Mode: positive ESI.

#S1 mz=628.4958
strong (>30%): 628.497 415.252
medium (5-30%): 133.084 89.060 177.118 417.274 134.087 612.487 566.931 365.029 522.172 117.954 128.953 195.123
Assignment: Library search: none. Formula: undetermined. Small ions: 89.060 C4H9O2+. tR 558 s.

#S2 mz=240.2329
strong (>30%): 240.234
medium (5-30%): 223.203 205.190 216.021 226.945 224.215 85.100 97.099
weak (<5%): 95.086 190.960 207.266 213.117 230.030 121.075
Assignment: Best ion formula, uncertain: C15H30NO+. tR 484 s.

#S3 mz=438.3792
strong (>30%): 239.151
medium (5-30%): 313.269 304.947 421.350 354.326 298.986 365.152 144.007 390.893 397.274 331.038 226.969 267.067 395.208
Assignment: Best ion formula, uncertain: C23H52NO6+. This spectrum alone may not be enough to confirm it. tR 531 s.

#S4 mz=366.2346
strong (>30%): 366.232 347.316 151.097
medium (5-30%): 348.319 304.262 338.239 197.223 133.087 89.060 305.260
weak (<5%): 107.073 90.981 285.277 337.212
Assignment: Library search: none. Formula: undetermined. Precursor loses CO to 338.239. Small ions: 89.060 C4H9O2+. tR 577 s.

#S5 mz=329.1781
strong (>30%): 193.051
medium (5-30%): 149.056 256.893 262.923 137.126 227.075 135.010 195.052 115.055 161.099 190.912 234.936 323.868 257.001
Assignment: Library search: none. Formula candidates: C17H29O4S+ (37% of fragment height). Small ions: 115.055 C9H7+. tR 461 s.

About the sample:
Source: Citrus sinensis
MS platform: maXis 4G
Preparation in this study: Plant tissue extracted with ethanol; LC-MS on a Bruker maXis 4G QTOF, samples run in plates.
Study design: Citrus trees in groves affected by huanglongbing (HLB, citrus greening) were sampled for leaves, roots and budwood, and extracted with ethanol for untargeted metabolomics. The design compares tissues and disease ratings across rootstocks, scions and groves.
Run details: hlb disease rating: 1; strain: Ruby Red; genotype: rootstock: 897 (Cleo x Flying Dragon Trifoliate); material: Leaf; health: Survivor
Title: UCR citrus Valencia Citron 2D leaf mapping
